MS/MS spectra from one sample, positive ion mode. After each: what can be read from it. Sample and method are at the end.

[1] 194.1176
(70.9425,0.04)
(107.0495,0.12) <C7H7O+ (C4H9NO lost)>
(111.9687,0.09)
(129.9791,0.07)
(135.0442,1.00) <C8H7O2+ (C3H9N lost)>
(194.1176,1.00) <C11H16NO2+ precursor>
Annotation: [M]+ of C11H16NO2; a weak lead is (4-carboxyphenyl)methyl-trimethylazanium, C[N+](C)(C)Cc1ccc(C(=O)O)cc1 or something close to it. It comes off at 9.9 min.
Chance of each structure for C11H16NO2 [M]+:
0.48 (4-carboxyphenyl)methyl-trimethylazanium, C[N+](C)(C)Cc1ccc(C(=O)O)cc1
0.06 (3-carboxyphenyl)methyl-trimethylazanium, C[N+](C)(C)Cc1cccc(C(=O)O)c1
0.46 not listed

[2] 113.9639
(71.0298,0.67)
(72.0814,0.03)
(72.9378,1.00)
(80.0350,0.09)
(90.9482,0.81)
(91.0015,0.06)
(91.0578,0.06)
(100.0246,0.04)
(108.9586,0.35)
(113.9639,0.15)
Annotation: Reads as iron adduct ion (FeC2H4NO+). It comes off at 9.9 min.

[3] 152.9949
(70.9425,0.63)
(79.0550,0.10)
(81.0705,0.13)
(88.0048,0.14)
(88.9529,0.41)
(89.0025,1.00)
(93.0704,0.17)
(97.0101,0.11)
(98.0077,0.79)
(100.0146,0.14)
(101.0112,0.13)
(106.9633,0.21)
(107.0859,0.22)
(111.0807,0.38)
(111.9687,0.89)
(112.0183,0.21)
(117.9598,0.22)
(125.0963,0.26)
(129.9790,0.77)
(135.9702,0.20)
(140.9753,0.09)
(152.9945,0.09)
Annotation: Not annotated. It comes off at 9.9 min.

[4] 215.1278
(79.0548,0.04) <C6H7+>
(81.0704,0.04) <C6H9+>
(90.9036,0.10)
(91.9042,0.07)
(93.0704,0.05) <C7H9+>
(95.0861,0.09) <C7H11+>
(97.0653,0.34) <C6H9O+>
(99.0444,0.10) <C5H7O2+>
(105.0704,0.05) <C8H9+>
(109.1019,0.03)
(121.1014,0.47) <C9H13+ (C2H6O4 lost)>
(123.0807,1.00) <C8H11O+ (C3H8O3 lost)>
(125.0597,0.08) <C7H9O2+ (C4H10O2 lost)>
(131.9303,0.04)
(132.9310,0.06)
(139.1118,0.04)
(142.0869,0.03)
(149.9404,0.21)
(150.9001,0.04)
(150.9412,0.27)
(168.9527,0.06)
(215.1268,0.23) <C11H19O4+ precursor>
Annotation: Best ion formula, uncertain: C11H19O4+. It comes off at 9.9 min.

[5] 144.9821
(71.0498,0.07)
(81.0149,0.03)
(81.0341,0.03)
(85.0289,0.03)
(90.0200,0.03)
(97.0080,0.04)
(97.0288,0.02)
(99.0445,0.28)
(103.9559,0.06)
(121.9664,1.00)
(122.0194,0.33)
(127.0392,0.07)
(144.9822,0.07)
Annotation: Reads as inorganic or metal-containing ion. It comes off at 9.9 min.

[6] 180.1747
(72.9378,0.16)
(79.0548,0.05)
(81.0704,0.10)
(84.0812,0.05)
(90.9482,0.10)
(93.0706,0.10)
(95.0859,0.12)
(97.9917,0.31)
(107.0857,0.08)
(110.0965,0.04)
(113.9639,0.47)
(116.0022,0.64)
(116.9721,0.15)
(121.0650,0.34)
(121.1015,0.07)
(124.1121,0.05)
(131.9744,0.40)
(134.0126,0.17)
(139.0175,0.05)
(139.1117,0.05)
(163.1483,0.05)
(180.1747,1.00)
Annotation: Best ion formula, uncertain: C12H22N+. This spectrum alone may not be enough to confirm it. Much of the strong signal is not assigned to this ion. It comes off at 10.0 min.

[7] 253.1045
(82.9453,0.05)
(83.0861,0.06) <C6H11+>
(86.0968,0.07)
(95.0859,0.08) <C7H11+>
(105.0703,0.05) <C8H9+>
(107.0857,0.07) <C8H11+>
(121.0630,0.28) <C6H10NaO+>
(123.0419,1.00) <C5H8NaO2+>
(123.0804,0.09) <C8H11O+>
(127.0392,0.11) <C6H7O3+>
(137.0575,0.49) <C6H10NaO2+>
(163.0730,0.05) <C8H12NaO2+ (C3H6O3 lost)>
(165.0533,0.06) <C7H10NaO3+ (C4H8O2 lost)>
(179.0341,0.05)
(179.0680,0.28) <C8H12NaO3+ (C3H6O2 lost)>
(181.0845,0.05) <C8H14NaO3+ (C3H4O2 lost)>
(195.1006,0.11) <C9H16NaO3+ (C2H2O2 lost)>
(212.1479,0.05)
(235.0591,0.05)
(235.0965,0.08)
(235.1318,0.05)
(253.1048,0.36) <C11H18NaO5+ precursor>
Annotation: Best ion formula, uncertain: C11H18NaO5+. It comes off at 10.0 min.

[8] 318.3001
(74.0605,0.07) <C3H8NO+>
(80.9487,0.06)
(84.9599,0.04)
(88.0762,0.28) <C4H10NO+>
(96.9957,0.07)
(97.0659,0.03) <C6H9O+>
(113.9854,0.03)
(139.9341,0.04)
(230.8805,0.04)
(256.2630,0.05)
(262.3155,0.04)
(270.2788,0.40) <C17H36NO+ (CH4O2 lost)>
(277.1409,0.08)
(318.3004,1.00) <C18H40NO3+ precursor>
Annotation: C18H40NO3+; most likely C18H39NO3 as [M+H]+. No structure assigned. It comes off at 10.0 min.

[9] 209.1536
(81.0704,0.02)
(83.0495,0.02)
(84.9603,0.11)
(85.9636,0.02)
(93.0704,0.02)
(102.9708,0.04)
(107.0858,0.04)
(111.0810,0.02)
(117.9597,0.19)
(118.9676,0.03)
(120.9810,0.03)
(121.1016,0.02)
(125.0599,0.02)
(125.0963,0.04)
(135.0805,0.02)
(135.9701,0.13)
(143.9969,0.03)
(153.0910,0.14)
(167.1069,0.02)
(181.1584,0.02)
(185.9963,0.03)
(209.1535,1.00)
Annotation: C13H21O2+; most likely C13H20O2 as [M+H]+. No structure assigned. It comes off at 10.0 min.

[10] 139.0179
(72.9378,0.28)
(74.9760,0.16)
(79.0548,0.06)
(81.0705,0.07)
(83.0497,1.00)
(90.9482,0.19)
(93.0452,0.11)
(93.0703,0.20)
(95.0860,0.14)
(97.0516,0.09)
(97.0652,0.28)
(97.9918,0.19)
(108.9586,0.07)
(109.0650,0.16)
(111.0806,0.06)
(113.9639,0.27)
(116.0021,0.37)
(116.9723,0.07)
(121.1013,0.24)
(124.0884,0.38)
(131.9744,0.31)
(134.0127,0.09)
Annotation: No confident match or formula. It comes off at 10.0 min.

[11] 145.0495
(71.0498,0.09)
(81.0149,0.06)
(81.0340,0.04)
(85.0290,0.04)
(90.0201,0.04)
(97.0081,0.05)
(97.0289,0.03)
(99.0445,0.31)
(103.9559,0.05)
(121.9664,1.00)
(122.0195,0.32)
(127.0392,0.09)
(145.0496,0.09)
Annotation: Ion formula C6H9O4+; adduct and structure open. Much of the strong signal is not assigned to this ion. It comes off at 10.0 min.

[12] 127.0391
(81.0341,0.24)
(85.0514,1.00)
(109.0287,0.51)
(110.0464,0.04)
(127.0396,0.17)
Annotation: Ion formula C6H7O3+; adduct and structure open. It comes off at 10.0 min.

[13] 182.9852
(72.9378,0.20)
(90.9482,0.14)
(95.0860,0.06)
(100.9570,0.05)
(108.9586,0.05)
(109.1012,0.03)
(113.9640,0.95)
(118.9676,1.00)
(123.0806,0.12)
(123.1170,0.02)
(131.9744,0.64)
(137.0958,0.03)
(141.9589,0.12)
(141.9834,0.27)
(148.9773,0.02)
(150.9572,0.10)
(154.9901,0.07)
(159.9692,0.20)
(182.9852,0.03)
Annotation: Reads as inorganic or metal-containing ion. It comes off at 10.1 min.

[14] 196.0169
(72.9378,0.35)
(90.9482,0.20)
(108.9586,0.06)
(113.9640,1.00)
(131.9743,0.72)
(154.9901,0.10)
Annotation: Reads as inorganic or metal-containing ion. It comes off at 10.1 min.

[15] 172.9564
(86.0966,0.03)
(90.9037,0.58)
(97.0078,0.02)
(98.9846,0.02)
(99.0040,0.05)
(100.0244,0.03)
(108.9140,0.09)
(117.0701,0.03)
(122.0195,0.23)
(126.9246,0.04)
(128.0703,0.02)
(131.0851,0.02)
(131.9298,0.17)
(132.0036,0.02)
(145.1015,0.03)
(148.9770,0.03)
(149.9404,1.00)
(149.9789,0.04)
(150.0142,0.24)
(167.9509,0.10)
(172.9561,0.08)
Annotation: Reads as iron adduct ion (FeC4H6N2Cl+). It comes off at 10.1 min.

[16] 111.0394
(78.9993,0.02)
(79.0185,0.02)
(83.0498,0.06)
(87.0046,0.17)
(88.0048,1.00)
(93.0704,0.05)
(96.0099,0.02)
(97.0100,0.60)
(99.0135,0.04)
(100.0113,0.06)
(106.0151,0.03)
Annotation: Unassigned. It comes off at 10.1 min.

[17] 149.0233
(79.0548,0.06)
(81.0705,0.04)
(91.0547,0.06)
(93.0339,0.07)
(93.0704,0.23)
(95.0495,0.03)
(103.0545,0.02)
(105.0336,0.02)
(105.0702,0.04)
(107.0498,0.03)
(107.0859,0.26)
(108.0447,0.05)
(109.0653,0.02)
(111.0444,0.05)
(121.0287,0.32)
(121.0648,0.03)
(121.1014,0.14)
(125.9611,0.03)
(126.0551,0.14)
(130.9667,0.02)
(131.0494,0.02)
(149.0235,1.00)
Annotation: Ion formula C8H5O3+; adduct and structure open. It comes off at 10.1 min.

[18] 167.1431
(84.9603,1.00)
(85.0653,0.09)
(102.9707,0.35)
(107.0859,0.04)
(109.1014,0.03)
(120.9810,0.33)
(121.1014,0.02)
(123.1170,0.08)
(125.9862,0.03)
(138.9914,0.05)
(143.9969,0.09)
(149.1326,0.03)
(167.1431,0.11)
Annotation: Ion formula C11H19O+; adduct and structure open. Much of the strong signal is not assigned to this ion. It comes off at 10.1 min.

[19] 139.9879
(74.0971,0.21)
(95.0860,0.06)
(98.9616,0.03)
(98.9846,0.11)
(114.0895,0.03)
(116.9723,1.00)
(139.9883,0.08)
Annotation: Reads as inorganic or metal-containing ion. It comes off at 10.2 min.

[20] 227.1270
(79.0548,0.04) <C6H7+>
(81.0705,0.09) <C6H9+>
(90.9770,0.11)
(93.0703,0.06) <C7H9+>
(95.0496,0.05) <C6H7O+>
(95.0860,0.05) <C7H11+>
(97.0652,0.06) <C6H9O+>
(107.0860,0.11) <C8H11+>
(109.0651,0.29) <C7H9O+>
(111.0445,0.08) <C6H7O2+>
(113.0600,0.11) <C6H9O2+>
(121.1014,0.34) <C9H13+>
(123.0806,1.00) <C8H11O+>
(135.0808,0.13) <C9H11O+ (C3H8O3 lost)>
(139.1118,0.04) <C9H15O+ (C3H4O3 lost)>
(145.1013,0.08) <C11H13+ (CH6O4 lost)>
(149.0961,0.28) <C10H13O+ (C2H6O3 lost)>
(163.1116,0.12) <C11H15O+ (CH2O2 + H2O lost)>
(169.0860,0.39) <C9H13O3+ (C3H6O lost)>
(191.1064,0.15) <C12H15O2+ (2 H2O lost)>
(209.1535,0.08)
(227.1255,0.46)
Annotation: C12H19O4+; most likely C12H18O4 as [M+H]+. No structure assigned. It comes off at 10.2 min.

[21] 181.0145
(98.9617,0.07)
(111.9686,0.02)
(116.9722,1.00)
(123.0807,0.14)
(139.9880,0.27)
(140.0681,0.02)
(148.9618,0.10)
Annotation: Reads as inorganic or metal-containing ion. It comes off at 10.2 min.

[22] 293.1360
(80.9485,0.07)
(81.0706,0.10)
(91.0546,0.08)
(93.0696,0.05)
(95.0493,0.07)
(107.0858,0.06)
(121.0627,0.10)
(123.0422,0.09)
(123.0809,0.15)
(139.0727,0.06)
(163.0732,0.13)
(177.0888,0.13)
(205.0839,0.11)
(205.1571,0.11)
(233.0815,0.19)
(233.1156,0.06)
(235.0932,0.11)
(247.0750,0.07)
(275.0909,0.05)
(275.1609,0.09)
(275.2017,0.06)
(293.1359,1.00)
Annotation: Neutral losses: C2H4O2 to 233.1156. Low-mass fragments fit 123.0809 C8H11O+, 107.0858 C8H11+, 95.0493 C6H7O+, 91.0546 C7H7+, 81.0706 C6H9+. Often a marker: 91.0546 (benzyl or tropylium); isomers are possible. It comes off at 10.2 min.

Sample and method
Run type: blank
Method: UHPLC Q Exactive Orbitrap
Project: Ocean Sediments
Tags: Ocean sediments, marine metabolites
MassIVE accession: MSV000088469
